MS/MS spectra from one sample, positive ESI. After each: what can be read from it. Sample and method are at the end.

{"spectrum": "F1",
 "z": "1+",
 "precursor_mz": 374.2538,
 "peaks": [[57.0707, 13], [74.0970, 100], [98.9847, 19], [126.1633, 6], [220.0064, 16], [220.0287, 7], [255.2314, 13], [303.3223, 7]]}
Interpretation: Ion formula probably C19H36NO6+. This scan alone may not settle the call. RT = 523 s.
Assigned peaks: 74.0970 C4H12N+; 57.0707 C4H9+

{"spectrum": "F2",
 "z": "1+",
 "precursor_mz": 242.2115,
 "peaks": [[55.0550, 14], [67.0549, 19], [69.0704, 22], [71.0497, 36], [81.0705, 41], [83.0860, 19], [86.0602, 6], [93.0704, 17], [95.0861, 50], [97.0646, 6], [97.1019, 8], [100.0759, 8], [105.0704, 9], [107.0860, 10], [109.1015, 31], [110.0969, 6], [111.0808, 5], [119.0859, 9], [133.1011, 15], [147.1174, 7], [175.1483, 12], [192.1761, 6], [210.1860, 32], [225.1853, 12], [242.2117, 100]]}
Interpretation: Tentatively methyl (Z)-13-aminotridec-8-enoate, COC(=O)CCCCCCC=CCCCCN or a related isomer (C14H27NO2, [M+H]+). RT = 523 s.
Assigned peaks: 242.2117 C14H28NO2+ precursor; 225.1853 C14H25O2+ (loss of NH3); 210.1860 C13H24NO+ (loss of CH4O); 192.1761 C13H22N+ (loss of CH6O2); 175.1483 C13H19+ (loss of CH9NO2); 147.1174 C11H15+ (loss of C3H13NO2); 133.1011 C10H13+ (loss of C4H15NO2); 119.0859 C9H11+ (loss of C5H17NO2); 111.0808 C7H11O+ (loss of C7H17NO); 110.0969 C7H12N+ (loss of C7H16O2); 109.1015 C8H13+ (loss of C6H15NO2); 107.0860 C8H11+ (loss of C6H17NO2); 105.0704 C8H9+ (loss of C6H19NO2); 100.0759 C5H10NO+ (loss of C9H18O); 97.1019 C7H13+ (loss of C7H15NO2); 97.0646 C6H9O+ (loss of C8H19NO); 95.0861 C7H11+ (loss of C7H17NO2); 93.0704 C7H9+ (loss of C7H19NO2); 86.0602 C4H8NO+ (loss of C10H20O); 83.0860 C6H11+ (loss of C8H17NO2); 81.0705 C6H9+ (loss of C8H19NO2); 71.0497 C4H7O+ (loss of C10H21NO); 69.0704 C5H9+ (loss of C9H19NO2); 67.0549 C5H7+ (loss of C9H21NO2); 55.0550 C4H7+ (loss of C10H21NO2)
Ranked candidates for C14H27NO2 [M+H]+: methyl (Z)-13-aminotridec-8-enoate, COC(=O)CCCCCCC=CCCCCN: 52%; other: 48%

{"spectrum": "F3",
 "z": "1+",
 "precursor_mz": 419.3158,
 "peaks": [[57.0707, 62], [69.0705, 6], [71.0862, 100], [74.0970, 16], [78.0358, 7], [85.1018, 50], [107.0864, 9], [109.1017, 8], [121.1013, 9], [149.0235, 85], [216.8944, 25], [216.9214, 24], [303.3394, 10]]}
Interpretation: Tentatively Diisononyl phthalate, CC(C)CCCCCCOC(=O)c1ccccc1C(=O)OCCCCCCC(C)C or a related isomer (C26H42O4, [M+H]+). Likely class: Benzene and substituted derivatives. RT = 526 s.
Assigned peaks: 149.0235 C8H5O3+; 121.1013 C9H13+; 109.1017 C8H13+; 107.0864 C8H11+; 85.1018 C6H13+; 71.0862 C5H11+; 69.0705 C5H9+; 57.0707 C4H9+
Ranked candidates for C26H42O4 [M+H]+: Diisononyl phthalate, CC(C)CCCCCCOC(=O)c1ccccc1C(=O)OCCCCCCC(C)C: 59%; Bis(3,5,5-trimethylhexyl) phthalate, CC(CCOC(=O)c1ccccc1C(=O)OCCC(C)CC(C)(C)C)CC(C)(C)C: 4%; other: 37%

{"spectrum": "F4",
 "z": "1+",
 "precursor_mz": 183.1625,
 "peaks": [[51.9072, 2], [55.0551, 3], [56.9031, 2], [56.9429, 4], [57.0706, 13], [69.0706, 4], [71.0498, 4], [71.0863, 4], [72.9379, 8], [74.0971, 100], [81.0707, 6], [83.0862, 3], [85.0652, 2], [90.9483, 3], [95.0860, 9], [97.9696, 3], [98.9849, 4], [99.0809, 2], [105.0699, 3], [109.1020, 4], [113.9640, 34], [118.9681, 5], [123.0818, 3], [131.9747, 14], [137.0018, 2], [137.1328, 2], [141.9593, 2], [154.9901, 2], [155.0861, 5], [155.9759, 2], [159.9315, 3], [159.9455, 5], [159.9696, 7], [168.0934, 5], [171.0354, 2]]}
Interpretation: By mass alone: 74.0971 C4H12N+. RT = 526 s

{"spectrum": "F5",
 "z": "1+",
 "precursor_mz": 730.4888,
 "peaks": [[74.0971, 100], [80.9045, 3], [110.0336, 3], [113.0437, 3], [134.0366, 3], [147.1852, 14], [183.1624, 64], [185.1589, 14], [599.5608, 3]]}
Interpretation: By mass alone: 74.0971 C4H12N+. Candidate ion formulas, none certain: C42H68NO9+ (58% of fragment height). RT = 528 s

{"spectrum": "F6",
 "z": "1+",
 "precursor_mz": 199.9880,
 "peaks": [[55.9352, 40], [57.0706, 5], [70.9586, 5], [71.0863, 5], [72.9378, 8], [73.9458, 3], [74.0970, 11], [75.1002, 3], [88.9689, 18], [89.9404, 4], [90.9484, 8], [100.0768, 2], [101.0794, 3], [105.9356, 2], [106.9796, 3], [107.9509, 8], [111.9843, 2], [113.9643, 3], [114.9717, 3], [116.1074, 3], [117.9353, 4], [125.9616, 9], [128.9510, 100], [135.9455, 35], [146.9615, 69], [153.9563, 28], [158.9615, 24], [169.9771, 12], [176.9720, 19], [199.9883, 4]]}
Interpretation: Reads as inorganic or metal-containing ion. RT = 531 s

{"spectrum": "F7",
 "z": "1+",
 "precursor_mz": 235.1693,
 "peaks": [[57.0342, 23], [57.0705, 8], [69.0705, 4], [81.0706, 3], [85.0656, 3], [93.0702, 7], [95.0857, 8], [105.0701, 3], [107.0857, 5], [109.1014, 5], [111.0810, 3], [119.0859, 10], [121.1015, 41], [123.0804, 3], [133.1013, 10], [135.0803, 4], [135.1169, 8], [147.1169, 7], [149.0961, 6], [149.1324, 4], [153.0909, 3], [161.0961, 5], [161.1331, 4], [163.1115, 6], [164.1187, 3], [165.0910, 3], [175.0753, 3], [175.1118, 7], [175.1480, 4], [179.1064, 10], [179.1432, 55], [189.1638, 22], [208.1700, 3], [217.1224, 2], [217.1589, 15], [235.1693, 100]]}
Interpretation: C15H23O2+; most likely C15H22O2 as [M+H]+. No structure assigned. RT = 531 s.
Assigned peaks: 235.1693 C15H23O2+ precursor; 217.1589 C15H21O+ (loss of H2O); 189.1638 C14H21+ (loss of CH2O2); 179.1432 C12H19O+ (loss of C3H4O); 179.1064 C11H15O2+ (loss of C4H8); 175.1480 C13H19+ (loss of C2H4O2); 175.1118 C12H15O+ (loss of C3H8O); 165.0910 C10H13O2+ (loss of C5H10); 163.1115 C11H15O+ (loss of C4H8O); 161.1331 C12H17+ (loss of C3H6O2); 161.0961 C11H13O+ (loss of C4H10O); 153.0909 C9H13O2+ (loss of C6H10); 149.1324 C11H17+ (loss of C4H6O2); 149.0961 C10H13O+ (loss of C5H10O); 147.1169 C11H15+ (loss of C4H8O2); 135.1169 C10H15+ (loss of C5H8O2); 135.0803 C9H11O+ (loss of C6H12O); 133.1013 C10H13+ (loss of C5H10O2); 123.0804 C8H11O+ (loss of C7H12O); 121.1015 C9H13+ (loss of C6H10O2); 119.0859 C9H11+ (loss of C6H12O2); 111.0810 C7H11O+ (loss of C8H12O); 109.1014 C8H13+ (loss of C7H10O2); 107.0857 C8H11+ (loss of C7H12O2); 105.0701 C8H9+ (loss of C7H14O2); 95.0857 C7H11+ (loss of C8H12O2); 93.0702 C7H9+ (loss of C8H14O2); 85.0656 C5H9O+ (loss of C10H14O); 81.0706 C6H9+ (loss of C9H14O2); 69.0705 C5H9+ (loss of C10H14O2); 57.0705 C4H9+ (loss of C11H14O2); 57.0342 C3H5O+ (loss of C12H18O)

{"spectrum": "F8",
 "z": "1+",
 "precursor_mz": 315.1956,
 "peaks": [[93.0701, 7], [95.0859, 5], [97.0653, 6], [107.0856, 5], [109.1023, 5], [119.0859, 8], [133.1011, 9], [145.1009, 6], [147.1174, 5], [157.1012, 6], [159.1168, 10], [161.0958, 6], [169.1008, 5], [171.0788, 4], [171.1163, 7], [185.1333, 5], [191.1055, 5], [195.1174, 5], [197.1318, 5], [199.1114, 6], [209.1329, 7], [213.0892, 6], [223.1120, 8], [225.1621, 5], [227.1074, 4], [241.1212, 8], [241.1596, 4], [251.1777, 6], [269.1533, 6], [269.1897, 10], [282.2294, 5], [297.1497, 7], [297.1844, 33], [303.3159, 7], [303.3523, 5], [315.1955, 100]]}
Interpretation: The ion is C20H27O3+. RT = 531 s

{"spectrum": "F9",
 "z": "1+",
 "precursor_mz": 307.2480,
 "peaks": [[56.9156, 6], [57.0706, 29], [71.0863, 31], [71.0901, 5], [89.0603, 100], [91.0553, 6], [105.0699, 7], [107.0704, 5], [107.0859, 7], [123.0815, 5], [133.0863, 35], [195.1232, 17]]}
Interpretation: Likely CCCCCCCCOCCOCCOCCOCCO (C16H34O5, [M+H]+). Likely class: Organooxygen compounds. RT = 533 s.
Assigned peaks: 195.1232 C8H19O5+ (loss of C8H16); 133.0863 C6H13O3+ (loss of C10H22O2); 123.0815 C8H11O+ (loss of C8H24O4); 107.0859 C8H11+; 107.0704 C4H11O3+; 105.0699 C8H9+; 91.0553 C7H7+; 89.0603 C4H9O2+; 71.0863 C5H11+; 57.0706 C4H9+
Ranked candidates for C16H34O5 [M+H]+: CCCCCCCCOCCOCCOCCOCCO: 81%; other: 19%

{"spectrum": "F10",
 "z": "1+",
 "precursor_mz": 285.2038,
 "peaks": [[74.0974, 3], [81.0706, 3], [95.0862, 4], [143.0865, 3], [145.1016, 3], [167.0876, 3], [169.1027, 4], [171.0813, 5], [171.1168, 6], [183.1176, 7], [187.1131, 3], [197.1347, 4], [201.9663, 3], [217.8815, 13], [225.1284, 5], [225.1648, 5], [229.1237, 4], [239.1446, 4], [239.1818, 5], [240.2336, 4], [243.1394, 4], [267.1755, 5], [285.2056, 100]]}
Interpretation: By mass alone: 81.0706 C6H9+. RT = 534 s

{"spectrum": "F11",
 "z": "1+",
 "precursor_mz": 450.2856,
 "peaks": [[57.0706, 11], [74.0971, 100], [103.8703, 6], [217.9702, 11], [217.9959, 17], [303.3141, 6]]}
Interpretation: Ion formula probably C25H40NO6+. This scan alone may not settle the call. RT = 534 s.
Assigned peaks: 74.0971 C4H12N+; 57.0706 C4H9+

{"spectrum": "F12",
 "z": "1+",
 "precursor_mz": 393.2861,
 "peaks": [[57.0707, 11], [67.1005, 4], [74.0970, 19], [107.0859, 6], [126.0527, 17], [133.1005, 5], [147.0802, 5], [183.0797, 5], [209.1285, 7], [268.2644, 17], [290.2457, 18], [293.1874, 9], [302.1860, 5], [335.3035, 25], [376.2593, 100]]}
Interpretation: Ion formula probably C21H37N4O3+. RT = 538 s

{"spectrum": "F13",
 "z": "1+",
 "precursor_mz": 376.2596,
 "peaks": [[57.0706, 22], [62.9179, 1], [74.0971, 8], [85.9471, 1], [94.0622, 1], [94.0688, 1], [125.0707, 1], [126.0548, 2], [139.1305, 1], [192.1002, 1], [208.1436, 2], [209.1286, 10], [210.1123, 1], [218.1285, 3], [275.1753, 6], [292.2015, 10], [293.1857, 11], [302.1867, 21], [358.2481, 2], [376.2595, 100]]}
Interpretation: Likely CC(C)(C)C(=O)Nc1cc(NC(=O)C(C)(C)C)cc(NC(=O)C(C)(C)C)c1 (C21H33N3O3, [M+H]+). Likely class: Benzene and substituted derivatives. RT = 538 s.
Assigned peaks: 376.2595 C21H34N3O3+ precursor; 302.1867 C17H24N3O2+ (loss of C4H10O); 210.1123 C11H16NO3+ (loss of C10H18N2); 209.1286 C11H17N2O2+ (loss of C10H17NO); 126.0548 C6H8NO2+; 125.0707 C6H9N2O+; 74.0971 C4H12N+; 57.0706 C4H9+
Ranked candidates for C21H33N3O3 [M+H]+: CC(C)(C)C(=O)Nc1cc(NC(=O)C(C)(C)C)cc(NC(=O)C(C)(C)C)c1: 74%; other: 26%

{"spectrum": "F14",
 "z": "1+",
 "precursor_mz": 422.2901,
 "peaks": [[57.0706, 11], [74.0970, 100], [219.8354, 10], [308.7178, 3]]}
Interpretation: Ion formula probably C24H40NO5+. RT = 541 s.
Assigned peaks: 74.0970 C4H12N+; 57.0706 C4H9+

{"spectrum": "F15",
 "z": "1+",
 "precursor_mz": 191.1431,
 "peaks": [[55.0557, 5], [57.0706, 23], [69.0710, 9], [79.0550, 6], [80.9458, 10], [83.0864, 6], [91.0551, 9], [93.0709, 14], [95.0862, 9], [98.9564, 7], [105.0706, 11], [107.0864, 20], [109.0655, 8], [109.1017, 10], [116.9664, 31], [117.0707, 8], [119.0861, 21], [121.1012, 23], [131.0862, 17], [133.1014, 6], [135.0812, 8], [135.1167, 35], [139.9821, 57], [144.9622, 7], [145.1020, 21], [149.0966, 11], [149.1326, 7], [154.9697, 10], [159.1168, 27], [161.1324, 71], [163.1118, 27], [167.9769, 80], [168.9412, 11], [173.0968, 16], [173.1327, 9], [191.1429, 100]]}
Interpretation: The ion is C13H19O+. RT = 543 s.
Assigned peaks: 191.1429 C13H19O+ precursor; 173.1327 C13H17+ (loss of H2O); 163.1118 C11H15O+ (loss of C2H4); 161.1324 C12H17+ (loss of CH2O); 159.1168 C12H15+ (loss of CH4O); 149.1326 C11H17+ (loss of C2H2O); 149.0966 C10H13O+ (loss of C3H6); 145.1020 C11H13+ (loss of C2H6O); 135.1167 C10H15+ (loss of C3H4O); 135.0812 C9H11O+ (loss of C4H8); 133.1014 C10H13+ (loss of C3H6O); 131.0862 C10H11+ (loss of C3H8O); 121.1012 C9H13+ (loss of C4H6O); 119.0861 C9H11+ (loss of C4H8O); 117.0707 C9H9+ (loss of C4H10O); 109.1017 C8H13+ (loss of C5H6O); 109.0655 C7H9O+ (loss of C6H10); 107.0864 C8H11+ (loss of C5H8O); 105.0706 C8H9+ (loss of C5H10O); 95.0862 C7H11+ (loss of C6H8O); 93.0709 C7H9+ (loss of C6H10O); 91.0551 C7H7+ (loss of C6H12O); 83.0864 C6H11+ (loss of C7H8O); 79.0550 C6H7+ (loss of C7H12O); 69.0710 C5H9+ (loss of C8H10O); 57.0706 C4H9+ (loss of C9H10O)

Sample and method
Source given for the study: environmental samples
Acquired on: Q Exactive HF
Preparation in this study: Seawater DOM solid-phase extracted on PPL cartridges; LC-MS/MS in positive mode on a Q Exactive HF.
Method: LC-MS/MS positive mode, Q Exactive HF
Extract: PPL solid-phase extraction
Material: seawater dissolved organic matter
Setting: incubation experiment E3
Data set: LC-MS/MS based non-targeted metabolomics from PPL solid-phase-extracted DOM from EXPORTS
